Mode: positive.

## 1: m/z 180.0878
42.035 1
44.049 1
46.066 27
55.030 5 C2H3N2+ (loss of C5H7N3O)
67.030 1
71.061 8 C3H7N2+ (loss of C4H3N3O)
80.049 1
82.040 4 C3H4N3+ (loss of C4H6N2O)
94.065 1
108.058 1
110.035 40 C4H4N3O+ (loss of C3H6N2)
122.033 1
122.059 3
133.987 2
135.030 30 C5H3N4O+ (loss of C2H7N)
136.038 1
137.082 12 C6H9N4+ (loss of HNCO)
138.067 2
147.054 3
148.040 1
162.077 7 C7H8N5+ (loss of H2O)
163.061 5 C7H7N4O+ (loss of NH3)
165.064 4
178.071 1
180.088 100 precursor
Interpretation: Tentatively CN(C)c1nc2nc[nH]c2c(=O)[nH]1 (C7H9N5O, [M+H]+). Class: Imidazopyrimidines. Confidence 0.61. RT 360 s.
Ranked candidates for C7H9N5O [M+H]+: CN(C)c1nc2nc[nH]c2c(=O)[nH]1: 0.61 | something else: 0.39

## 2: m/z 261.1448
56.050 2
69.071 4 C5H9+ (loss of C6H12N2O5)
84.045 44 C4H6NO+ (loss of C7H15NO4)
86.097 100 C5H12N+ (loss of C6H9NO5)
102.056 3
130.050 15 C5H8NO3+ (loss of C6H13NO2)
132.102 18 C6H14NO2+ (loss of C5H7NO3)
170.117 5 C9H16NO2+ (loss of C2H5NO3)
198.112 12 C10H16NO3+ (loss of CH5NO2)
244.117 4 C11H18NO5+ (loss of NH3)
Interpretation: [M+H]+ of C11H20N2O5; a weak lead is 2-[[(4S)-4-amino-4-carboxybutanoyl]amino]hexanoic acid, CCCCC(NC(=O)CCC(N)C(=O)O)C(=O)O or something close to it. Class: Carboxylic acids and derivatives. Confidence 0.51. RT 364 s.
Ranked candidates for C11H20N2O5 [M+H]+: gamma-Glutamylleucine, CC(C)CC(NC(=O)CCC(N)C(=O)O)C(=O)O: 0.30 | gamma-Glu-Ile, CCC(C)C(NC(=O)CCC(N)C(=O)O)C(=O)O: 0.15 | 2-[[(4S)-4-amino-4-carboxybutanoyl]amino]hexanoic acid, CCCCC(NC(=O)CCC(N)C(=O)O)C(=O)O: 0.08 | something else: 0.47

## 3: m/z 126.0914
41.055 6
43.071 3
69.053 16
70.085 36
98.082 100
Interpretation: Tentative composition C7H12NO+. Much of the strong signal is not assigned to this ion. RT 369 s.

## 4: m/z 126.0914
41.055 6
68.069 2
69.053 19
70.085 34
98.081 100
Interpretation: Tentative composition C7H12NO+. Much of the strong signal is not assigned to this ion. RT 371 s.

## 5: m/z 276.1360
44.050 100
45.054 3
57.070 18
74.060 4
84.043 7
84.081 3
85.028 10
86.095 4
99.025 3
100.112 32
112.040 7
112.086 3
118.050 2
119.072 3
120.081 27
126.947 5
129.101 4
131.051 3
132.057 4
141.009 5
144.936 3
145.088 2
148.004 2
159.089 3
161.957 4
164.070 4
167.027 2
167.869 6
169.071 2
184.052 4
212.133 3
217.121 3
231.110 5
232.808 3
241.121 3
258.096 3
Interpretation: Tentative formulas, best first: C12H23NO4P+ (69% of fragment height). If right, neutral C12H22NO4P, [M+H]+. Under C12H23NO4P+: fragments: 120.081 C8H10N+, 100.112 C6H14N+, 84.043 C4H6NO+, 74.060 C3H8NO+, 57.070 C4H9+, 44.050 C2H6N+. RT 378 s.

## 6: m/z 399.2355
60.055 4
70.067 5
86.096 3 C5H12N+
116.069 5
119.049 3 C8H7O+
120.081 7 C8H10N+
123.043 3 C7H7O2+
129.063 3
140.067 4
151.075 7 C9H11O2+
156.885 3
158.092 38 C6H12N3O2+
166.086 7 C9H12NO2+
167.087 4
175.118 12 C6H15N4O2+
183.148 3 C10H19N2O+
197.125 20 C5H17N4O4+
198.086 3 C8H12N3O3+
204.979 3
225.121 3
252.066 3
264.922 4
269.990 5
284.121 3
286.948 2
295.097 5
311.058 2
311.208 4 C15H27N4O3+ (loss of C2H4N2O2)
320.205 4
338.696 3
339.202 3 C16H27N4O4+ (loss of CH4N2O)
343.124 3
357.211 3 C16H29N4O5+ (loss of CH2N2)
365.150 3
382.211 7
399.233 100 precursor
Interpretation: Likely Pyroglutamylisoleucylarginine, CCC(C)C(NC(=O)C1CCC(=O)N1)C(=O)NC(CCCN=C(N)N)C(=O)O or a close isomer (C17H30N6O5, [M+H]+). Confidence 0.84. RT 382 s.
Ranked candidates for C17H30N6O5 [M+H]+: CC(C)CC(NC(=O)C1CCC(=O)N1)C(=O)NC(CCCN=C(N)N)C(=O)O: 0.25 | Pyroglutamylisoleucylarginine, CCC(C)C(NC(=O)C1CCC(=O)N1)C(=O)NC(CCCN=C(N)N)C(=O)O: 0.23 | something else: 0.52

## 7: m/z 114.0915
44.050 11 C2H6N+ (loss of C4H6O)
55.054 6 C4H7+ (loss of C2H5NO)
57.034 3
58.029 44 C2H4NO+ (loss of C4H8)
58.065 8 C3H8N+ (loss of C3H4O)
70.065 85 C4H8N+ (loss of C2H4O)
72.937 28
86.060 7 C4H8NO+ (loss of C2H4)
86.096 4 C5H12N+ (loss of CO)
114.091 100 precursor
Interpretation: Ion C6H12NO+, likely [M+H]+ of C6H11NO; structure open. Confidence 0.82. RT 386 s.

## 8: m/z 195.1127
43.054 2
70.065 100 C4H8N+ (loss of C6H7NO2)
98.060 39 C5H8NO+ (loss of C5H7NO)
195.112 30 precursor
Interpretation: [M+H]+ of C10H14N2O2; a weak lead is O=C1C2CCCN2C(=O)C2CCCN12 or something close to it. Confidence 0.65. RT 388 s.
Ranked candidates for C10H14N2O2 [M+H]+: O=C1C2CCCN2C(=O)C2CCCN12: 0.65 | something else: 0.35

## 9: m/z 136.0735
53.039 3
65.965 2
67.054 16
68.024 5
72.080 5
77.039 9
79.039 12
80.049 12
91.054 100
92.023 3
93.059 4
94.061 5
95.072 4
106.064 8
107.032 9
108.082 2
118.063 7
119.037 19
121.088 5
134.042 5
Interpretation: Composition C6H11NNaO+; not identified further. This ion alone may not settle the call. Much of the strong signal is not assigned to this ion. RT 398 s.

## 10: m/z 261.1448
56.050 2
84.045 43 C4H6NO+ (loss of C7H15NO4)
86.060 4
86.097 100 C5H12N+ (loss of C6H9NO5)
102.055 2
130.050 11 C5H8NO3+ (loss of C6H13NO2)
132.102 20 C6H14NO2+ (loss of C5H7NO3)
142.050 5 C6H8NO3+ (loss of C5H13NO2)
152.106 3
169.085 3
198.112 11 C10H16NO3+ (loss of CH5NO2)
244.117 6 C11H18NO5+ (loss of NH3)
Interpretation: [M+H]+ of C11H20N2O5; a weak lead is 2-[[(4S)-4-amino-4-carboxybutanoyl]amino]hexanoic acid, CCCCC(NC(=O)CCC(N)C(=O)O)C(=O)O or something close to it. Class: Carboxylic acids and derivatives. Confidence 0.51. RT 402 s.
Ranked candidates for C11H20N2O5 [M+H]+: gamma-Glutamylleucine, CC(C)CC(NC(=O)CCC(N)C(=O)O)C(=O)O: 0.30 | gamma-Glu-Ile, CCC(C)C(NC(=O)CCC(N)C(=O)O)C(=O)O: 0.15 | 2-[[(4S)-4-amino-4-carboxybutanoyl]amino]hexanoic acid, CCCCC(NC(=O)CCC(N)C(=O)O)C(=O)O: 0.08 | something else: 0.47

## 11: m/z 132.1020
41.039 6 C3H5+ (loss of C3H9NO2)
43.055 52 C3H7+ (loss of C3H7NO2)
44.050 100 C2H6N+ (loss of C4H8O2)
51.023 4
55.935 3
67.935 31
69.069 7 C5H9+ (loss of CH5NO2)
70.943 2
72.045 3
77.038 14
80.048 2
84.045 4
86.005 5
86.096 64 C5H12N+ (loss of CH2O2)
88.014 4
88.981 3
90.904 22
99.925 2
104.049 4
105.033 5
105.069 5
115.054 4
117.057 16
Interpretation: Likely Leucine, CC(C)CC(N)C(=O)O or a close isomer (C6H13NO2, [M+H]+). Class: Carboxylic acids and derivatives. Confidence 0.76. RT 407 s.
Ranked candidates for C6H13NO2 [M+H]+: Leucine, CC(C)CC(N)C(=O)O: 0.76 | something else: 0.24

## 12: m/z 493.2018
60.044 5 C2H6NO+
74.059 2 C3H8NO+
84.081 3 C5H10N+
102.057 2
107.049 3 C7H7O+
110.071 2 C5H8N3+
177.085 3
183.076 2 C8H11N2O3+
189.111 2
216.097 2 C8H14N3O4+
217.069 3
231.168 3
232.967 2
244.089 2
264.131 2
289.132 2
290.153 2
299.102 2 C16H15N2O4+ (loss of C3H15N4NaO4)
313.689 2
317.131 2
361.147 5
374.673 2
375.208 2
378.170 3
379.157 8
383.663 2
391.146 2
404.188 16 C17H27N5NaO5+ (loss of C2H3NO3)
432.196 2
459.150 2
468.665 2
476.174 35 C19H27N5NaO8+ (loss of NH3)
477.178 9
480.229 3
491.291 3
493.201 100 precursor
Interpretation: Ion C19H30N6NaO8+, likely [M+Na]+ of C19H30N6O8; structure open. Class: Polypeptides. This ion alone may not settle the call. Confidence 0.89. RT 407 s.

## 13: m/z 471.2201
44.049 28 C2H6N+
70.029 13 C3H4NO+
70.067 25
87.056 47 C3H7N2O+
90.054 9
123.054 11 C6H7N2O+
133.059 29
183.108 9 C4H15N4O4+
184.071 13 C7H10N3O3+
185.093 24 C8H13N2O3+
197.127 64 C10H17N2O2+
212.068 9
213.044 11
225.122 52 C11H17N2O3+
226.037 15
228.011 12 C6H4N4O6+•
229.092 12
229.139 11 C8H17N6O2+
230.074 100
247.103 61 C8H15N4O5+
296.068 20
311.120 9 C9H19N4O8+ (loss of C10H12N2)
323.963 11
337.078 12 C15H15NO8+•
339.166 24 C15H23N4O5+ (loss of C4H8N2O3)
339.290 11
340.014 11
340.158 18
341.907 10
342.127 13
364.181 11 C13H26N5O7+ (loss of C6H5NO)
376.223 16 C18H28N6O3+•
409.172 27 C18H25N4O7+ (loss of CH6N2O)
418.136 9
427.198 10
454.193 17 C19H28N5O8+ (loss of NH3)
Interpretation: Composition C19H31N6O8+; not identified further. Class: Polypeptides. This scan alone may not settle the call. Confidence 0.96. RT 409 s.

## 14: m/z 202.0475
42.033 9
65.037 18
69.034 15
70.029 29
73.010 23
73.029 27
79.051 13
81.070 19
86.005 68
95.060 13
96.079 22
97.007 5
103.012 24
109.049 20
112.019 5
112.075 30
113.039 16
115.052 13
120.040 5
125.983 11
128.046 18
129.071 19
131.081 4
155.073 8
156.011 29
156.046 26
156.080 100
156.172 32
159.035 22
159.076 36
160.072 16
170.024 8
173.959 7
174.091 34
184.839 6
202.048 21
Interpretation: Neutral losses: C2H2O3 to 128.046. By mass alone: 95.060 C5H7N2+, 73.029 C3H5O2+, 70.029 C3H4NO+, 69.034 C4H5O+, 42.033 C2H4N+. RT 417 s.

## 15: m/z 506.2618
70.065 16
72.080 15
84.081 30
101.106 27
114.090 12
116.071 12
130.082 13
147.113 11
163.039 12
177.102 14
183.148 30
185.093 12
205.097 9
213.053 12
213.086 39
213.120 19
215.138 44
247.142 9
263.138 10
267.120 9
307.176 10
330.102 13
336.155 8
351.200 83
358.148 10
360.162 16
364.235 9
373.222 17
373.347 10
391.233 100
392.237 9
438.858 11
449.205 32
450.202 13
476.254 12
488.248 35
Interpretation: Neutral losses: H2O to 488.248. By mass alone: 116.071 C5H10NO2+, 84.081 C5H10N+, 72.080 C4H10N+, 70.065 C4H8N+. Commonly read as 84.081 (lysine or pipecolate immonium), 70.065 (proline immonium), though other structures fit. RT 428 s.

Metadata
Source: Homo sapiens
MS platform: 6545 Q-TOF LC/MS
Dataset: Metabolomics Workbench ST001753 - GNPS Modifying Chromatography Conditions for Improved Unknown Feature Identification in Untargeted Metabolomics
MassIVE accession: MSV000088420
